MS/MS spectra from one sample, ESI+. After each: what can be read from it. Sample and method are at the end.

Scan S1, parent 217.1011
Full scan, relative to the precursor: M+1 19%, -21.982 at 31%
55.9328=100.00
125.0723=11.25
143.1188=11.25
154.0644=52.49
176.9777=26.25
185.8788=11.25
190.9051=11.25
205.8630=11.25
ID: Likely inorganic or metal-containing ion. This scan alone may not settle the call. Retention time: 1571 s. CE 20.

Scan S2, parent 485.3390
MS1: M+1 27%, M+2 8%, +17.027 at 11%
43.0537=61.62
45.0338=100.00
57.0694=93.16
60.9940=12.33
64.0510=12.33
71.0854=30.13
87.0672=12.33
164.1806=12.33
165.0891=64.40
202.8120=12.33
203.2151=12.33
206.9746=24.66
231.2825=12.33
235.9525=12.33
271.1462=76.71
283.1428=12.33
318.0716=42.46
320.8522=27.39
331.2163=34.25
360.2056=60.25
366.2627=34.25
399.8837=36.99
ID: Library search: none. Formula candidates: C26H49N2O4S+ (70% of fragment height). Small ions: 71.0854 C5H11+, 57.0694 C4H9+, 45.0338 C2H5O+, 43.0537 C3H7+. Retention time: 1571 s. CE 20.

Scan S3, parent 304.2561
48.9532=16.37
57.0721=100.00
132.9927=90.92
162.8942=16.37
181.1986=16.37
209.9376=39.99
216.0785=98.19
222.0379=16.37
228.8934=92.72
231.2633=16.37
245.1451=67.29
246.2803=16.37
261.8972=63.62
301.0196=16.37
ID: Ion formula C18H35NNaO+; adduct and structure open. Another ion of the same compound would help confirm this. Much of the strong signal is not assigned to this ion. The spectrum may be mixed. Retention time: 1572 s. CE 20.

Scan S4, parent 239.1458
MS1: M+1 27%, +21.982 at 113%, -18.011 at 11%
43.0175=33.89 C2H3O+
45.0333=100.00 C2H5O+
58.8938=3.77
157.1209=3.77
162.9744=20.92
ID: Likely formula C10H22O6 ([M+H]+, ion C10H23O6+). This scan alone may not settle the call. Retention time: 1571 s. CE 20.
Ranked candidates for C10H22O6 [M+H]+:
- pentaethylene glycol, OCCOCCOCCOCCOCCO (46%)
- none of these (54%)

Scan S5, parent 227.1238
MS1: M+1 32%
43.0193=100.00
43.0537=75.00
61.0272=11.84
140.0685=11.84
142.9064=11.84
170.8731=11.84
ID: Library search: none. Formula candidates: C12H19O4+ (68% of fragment height). Small ions: 61.0272 C2H5O2+, 43.0537 C3H7+, 43.0193 C2H3O+. Retention time: 1574 s. CE 20.

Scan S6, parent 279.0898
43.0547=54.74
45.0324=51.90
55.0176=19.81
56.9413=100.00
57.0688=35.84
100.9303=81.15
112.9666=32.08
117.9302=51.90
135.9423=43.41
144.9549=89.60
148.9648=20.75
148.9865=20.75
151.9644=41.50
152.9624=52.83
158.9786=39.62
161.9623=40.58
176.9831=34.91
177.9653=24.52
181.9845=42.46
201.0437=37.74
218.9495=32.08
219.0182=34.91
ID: Ion formula probably C18H16OP+. This scan alone may not settle the call. Much of the strong signal is not assigned to this ion. Retention time: 1573 s. CE 20.

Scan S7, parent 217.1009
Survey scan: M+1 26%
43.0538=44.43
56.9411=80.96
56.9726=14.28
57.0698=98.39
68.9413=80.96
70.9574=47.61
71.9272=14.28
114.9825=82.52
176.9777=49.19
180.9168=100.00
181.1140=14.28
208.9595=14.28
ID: Likely inorganic or metal-containing ion. This scan alone may not settle the call. Retention time: 1570 s. CE 20.

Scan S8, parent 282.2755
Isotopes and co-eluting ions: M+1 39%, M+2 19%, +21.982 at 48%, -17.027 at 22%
43.0528=19.52 C3H7+
45.0328=100.00 C2H5O+
55.0530=16.19 C4H7+
55.9628=4.28
56.9645=13.33
57.0722=32.37
69.0679=15.23 C5H9+
71.0844=19.04 C5H11+
89.0580=22.38
91.0520=27.61 C7H7+
92.1006=4.28
116.8895=4.28
117.0595=4.28
177.1596=23.80
234.1212=4.28
239.0869=4.28
ID: Ion formula C18H36NO+; adduct and structure open. This scan alone may not settle the call. Retention time: 1570 s. CE 20.
Ranked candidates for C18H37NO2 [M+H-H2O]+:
- Palmitoylethanolamide, CCCCCCCCCCCCCCCC(=O)NCCO (10%)
- none of these (90%)

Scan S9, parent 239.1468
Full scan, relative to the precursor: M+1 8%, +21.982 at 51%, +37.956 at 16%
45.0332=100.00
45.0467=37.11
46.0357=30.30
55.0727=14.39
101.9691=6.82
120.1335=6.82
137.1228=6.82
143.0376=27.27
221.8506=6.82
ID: Ion formula C10H23O6+; adduct and structure open. This scan alone may not settle the call. Much of the strong signal is not assigned to this ion. Retention time: 1571 s. CE 20.

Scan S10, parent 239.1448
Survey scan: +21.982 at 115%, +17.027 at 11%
45.0324=100.00 C2H5O+
61.0384=13.02
136.0588=17.60
176.2212=3.17
205.0835=3.17
205.1555=3.17
208.1288=3.17
233.0211=3.17
ID: Likely formula C10H22O6 ([M+H]+, ion C10H23O6+). This scan alone may not settle the call. Retention time: 1570 s. CE 20.
Ranked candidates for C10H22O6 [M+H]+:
- pentaethylene glycol, OCCOCCOCCOCCOCCO (25%)
- none of these (75%)

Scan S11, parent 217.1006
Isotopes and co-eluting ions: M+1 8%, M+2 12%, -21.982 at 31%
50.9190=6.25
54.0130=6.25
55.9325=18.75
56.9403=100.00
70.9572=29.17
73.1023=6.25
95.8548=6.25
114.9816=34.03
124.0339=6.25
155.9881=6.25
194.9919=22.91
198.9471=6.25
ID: Likely inorganic or metal-containing ion. Retention time: 1571 s. CE 20.

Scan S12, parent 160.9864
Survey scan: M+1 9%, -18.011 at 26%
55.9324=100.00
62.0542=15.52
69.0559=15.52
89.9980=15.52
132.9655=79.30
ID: Likely inorganic or metal-containing ion. Retention time: 1574 s. CE 20.

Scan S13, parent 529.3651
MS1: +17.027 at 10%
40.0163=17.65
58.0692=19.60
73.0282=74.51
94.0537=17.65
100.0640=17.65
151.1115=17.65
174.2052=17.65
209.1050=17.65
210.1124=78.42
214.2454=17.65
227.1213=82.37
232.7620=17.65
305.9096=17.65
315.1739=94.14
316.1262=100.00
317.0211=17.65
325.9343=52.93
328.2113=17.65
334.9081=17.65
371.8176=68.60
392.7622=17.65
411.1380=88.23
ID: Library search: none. Formula: undetermined. Small ions: 73.0282 C3H5O2+, 40.0163 C2H2N+. Retention time: 1573 s. CE 20.

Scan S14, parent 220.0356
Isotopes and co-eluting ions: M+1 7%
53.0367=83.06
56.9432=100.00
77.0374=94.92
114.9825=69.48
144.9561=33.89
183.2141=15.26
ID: Likely inorganic or metal-containing ion. This scan alone may not settle the call. Retention time: 1572 s. CE 20.

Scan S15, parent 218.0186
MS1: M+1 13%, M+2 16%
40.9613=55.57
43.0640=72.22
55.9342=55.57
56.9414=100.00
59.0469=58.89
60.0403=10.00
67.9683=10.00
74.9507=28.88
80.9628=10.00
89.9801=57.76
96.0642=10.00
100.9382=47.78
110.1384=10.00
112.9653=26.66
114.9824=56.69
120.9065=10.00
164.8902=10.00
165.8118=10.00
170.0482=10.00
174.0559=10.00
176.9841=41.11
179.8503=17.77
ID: Likely inorganic or metal-containing ion. Retention time: 1574 s. CE 20.

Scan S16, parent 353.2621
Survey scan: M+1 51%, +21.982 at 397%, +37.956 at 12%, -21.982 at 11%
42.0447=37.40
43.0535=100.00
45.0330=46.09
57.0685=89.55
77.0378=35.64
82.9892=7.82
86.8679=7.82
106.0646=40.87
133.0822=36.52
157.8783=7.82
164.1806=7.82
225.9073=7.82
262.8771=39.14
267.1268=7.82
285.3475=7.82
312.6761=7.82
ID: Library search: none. Formula: undetermined. Small ions: 57.0685 C4H9+, 45.0330 C2H5O+, 43.0535 C3H7+. Retention time: 1571 s. CE 20.

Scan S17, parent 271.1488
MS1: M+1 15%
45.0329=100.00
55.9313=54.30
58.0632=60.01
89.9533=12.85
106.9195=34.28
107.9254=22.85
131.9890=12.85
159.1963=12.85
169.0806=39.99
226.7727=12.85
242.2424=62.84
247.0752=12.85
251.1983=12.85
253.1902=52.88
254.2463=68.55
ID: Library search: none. Formula: undetermined. Small ions: 58.0632 C3H8N+, 45.0329 C2H5O+. Retention time: 1573 s. CE 20.

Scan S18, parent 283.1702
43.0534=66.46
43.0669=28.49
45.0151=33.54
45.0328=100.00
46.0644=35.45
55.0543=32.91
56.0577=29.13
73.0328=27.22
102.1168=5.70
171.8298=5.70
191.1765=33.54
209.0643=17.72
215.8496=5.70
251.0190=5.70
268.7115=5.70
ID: Ion formula probably C12H27O7+. This scan alone may not settle the call. Much of the strong signal is not assigned to this ion. The spectrum may be mixed. Retention time: 1573 s. CE 20.

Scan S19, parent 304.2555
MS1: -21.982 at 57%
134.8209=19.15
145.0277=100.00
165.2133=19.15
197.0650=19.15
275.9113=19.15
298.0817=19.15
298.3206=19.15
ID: Ion formula probably C18H35NNaO+. Another ion of the same compound would help confirm this. Much of the strong signal is not assigned to this ion. Retention time: 1571 s. CE 20.

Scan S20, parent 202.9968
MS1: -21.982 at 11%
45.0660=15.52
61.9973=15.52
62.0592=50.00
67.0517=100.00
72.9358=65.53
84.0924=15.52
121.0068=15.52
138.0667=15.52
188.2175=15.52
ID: Likely inorganic or metal-containing ion. This scan alone may not settle the call. Retention time: 1573 s. CE 20.

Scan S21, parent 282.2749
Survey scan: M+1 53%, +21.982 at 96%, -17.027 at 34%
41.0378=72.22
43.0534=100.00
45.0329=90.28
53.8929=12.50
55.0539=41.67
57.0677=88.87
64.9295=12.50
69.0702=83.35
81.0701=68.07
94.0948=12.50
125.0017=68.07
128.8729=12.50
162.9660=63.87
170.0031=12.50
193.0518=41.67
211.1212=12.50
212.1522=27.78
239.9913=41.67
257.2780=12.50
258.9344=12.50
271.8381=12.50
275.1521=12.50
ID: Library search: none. Formula: undetermined. Small ions: 81.0701 C6H9+, 69.0702 C5H9+, 55.0539 C4H7+, 45.0329 C2H5O+, 43.0534 C3H7+, 41.0378 C3H5+. Retention time: 1572 s. CE 20.

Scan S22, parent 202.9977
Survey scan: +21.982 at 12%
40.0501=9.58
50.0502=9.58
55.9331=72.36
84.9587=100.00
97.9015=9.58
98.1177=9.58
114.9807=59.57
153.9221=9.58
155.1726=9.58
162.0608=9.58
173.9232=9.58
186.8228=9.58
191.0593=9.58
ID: Likely inorganic or metal-containing ion. This scan alone may not settle the call. Retention time: 1572 s. CE 20.

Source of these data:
Species: Homo sapiens
Instrument: Bruker TIMS tof MS
Study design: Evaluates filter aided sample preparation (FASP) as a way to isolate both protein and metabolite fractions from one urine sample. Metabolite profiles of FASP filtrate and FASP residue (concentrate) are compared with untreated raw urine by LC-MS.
Material: urine
Extract: untreated raw urine
Sample metadata: sample source: Urine; factor: Metabolite peak Area; chromatography: Reversed phase; Bruker Intensity Solo 1.8 C18-2 (2.1 × 100 mm 1.8 μm 90 Å)
Title: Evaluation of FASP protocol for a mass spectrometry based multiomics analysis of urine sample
